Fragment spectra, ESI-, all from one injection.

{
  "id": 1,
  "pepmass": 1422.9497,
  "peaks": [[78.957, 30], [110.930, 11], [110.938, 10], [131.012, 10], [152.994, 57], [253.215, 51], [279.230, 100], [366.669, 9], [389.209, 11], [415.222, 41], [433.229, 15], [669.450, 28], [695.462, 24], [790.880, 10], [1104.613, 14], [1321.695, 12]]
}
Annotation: Tentative composition C79H139O17P2-. Class: Glycerophospholipids. The selected precursor is its M+1 isotope peak. RT = 15.7 min Collision energy 25.

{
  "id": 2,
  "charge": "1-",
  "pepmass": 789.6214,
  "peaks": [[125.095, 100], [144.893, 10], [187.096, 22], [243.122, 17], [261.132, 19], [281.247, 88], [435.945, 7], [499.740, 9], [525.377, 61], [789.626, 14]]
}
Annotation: Ion formula C48H85O8-; adduct and structure open. Class: Glycerolipids. RT = 16.2 min Collision energy 25.
Peak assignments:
  187.096 = C9H15O4-
  243.122 = C12H19O5-
  261.132 = C12H21O6-
  281.247 = C18H33O2-
  525.377 = C30H53O7-
  789.626 = precursor

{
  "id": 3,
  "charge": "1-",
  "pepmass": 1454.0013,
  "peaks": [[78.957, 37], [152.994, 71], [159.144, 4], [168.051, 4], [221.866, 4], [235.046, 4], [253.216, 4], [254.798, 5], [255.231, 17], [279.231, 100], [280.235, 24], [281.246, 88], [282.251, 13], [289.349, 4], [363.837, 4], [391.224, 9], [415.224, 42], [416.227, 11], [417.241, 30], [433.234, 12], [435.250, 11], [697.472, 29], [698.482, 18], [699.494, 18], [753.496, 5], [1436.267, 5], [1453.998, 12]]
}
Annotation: Tentative composition C81H147O17P2-. The call may need more than this one scan. RT = 16.3 min Collision energy 25.
Peak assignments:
  152.994 = C3H6O5P-
  253.216 = C16H29O2-
  255.231 = C16H31O2-
  279.231 = C18H31O2-
  281.246 = C18H33O2-
  391.224 = C19H36O6P-
  415.224 = C28H31O3-
  417.241 = C28H33O3-
  433.234 = C28H33O4-
  435.250 = C28H35O4-
  1453.998 = precursor

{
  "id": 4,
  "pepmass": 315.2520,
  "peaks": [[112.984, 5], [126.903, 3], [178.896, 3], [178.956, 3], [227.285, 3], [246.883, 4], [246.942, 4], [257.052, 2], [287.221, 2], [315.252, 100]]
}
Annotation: Tentative composition C18H35O4-. Another ion of the same compound would help confirm this. RT = 14.4 min Collision energy 25.

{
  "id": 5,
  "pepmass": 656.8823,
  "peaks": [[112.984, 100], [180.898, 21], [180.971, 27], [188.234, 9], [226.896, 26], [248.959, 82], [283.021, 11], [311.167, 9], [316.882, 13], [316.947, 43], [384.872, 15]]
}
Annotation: Reads as inorganic or metal-containing ion. RT = 14.5 min Collision energy 25.

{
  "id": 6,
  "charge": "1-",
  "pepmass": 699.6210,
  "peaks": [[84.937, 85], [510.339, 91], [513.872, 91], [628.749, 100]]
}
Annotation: Reads as inorganic or metal-containing ion. RT = 14.7 min Collision energy 25.

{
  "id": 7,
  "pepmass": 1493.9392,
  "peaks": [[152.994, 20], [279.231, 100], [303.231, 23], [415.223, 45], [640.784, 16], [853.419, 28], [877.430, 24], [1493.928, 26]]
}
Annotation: Tentative composition C83H140NaO17P2-. Class: Glycerophospholipids. Another ion of the same compound would help confirm this. RT = 15.3 min Collision energy 25.
Peak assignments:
  279.231 = C18H31O2-
  303.231 = C20H31O2-
  1493.928 = precursor

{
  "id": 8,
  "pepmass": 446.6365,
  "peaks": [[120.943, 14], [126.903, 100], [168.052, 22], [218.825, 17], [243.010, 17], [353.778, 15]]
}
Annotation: Reads as inorganic or metal-containing ion. RT = 15.5 min Collision energy 25.

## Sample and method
MS platform: Thermo Q Exactive Plus Orbitrap
Preparation in this study: Liver lipids extracted by MTBE/methanol/water, dried under nitrogen; reversed-phase C18 UPLC; Q Exactive Plus, positive and negative ESI, MS1 200-1800, HCD MS2; LipidSearch identification.
Method: negative mode, reversed phase C18
Run type: pooled QC
Sample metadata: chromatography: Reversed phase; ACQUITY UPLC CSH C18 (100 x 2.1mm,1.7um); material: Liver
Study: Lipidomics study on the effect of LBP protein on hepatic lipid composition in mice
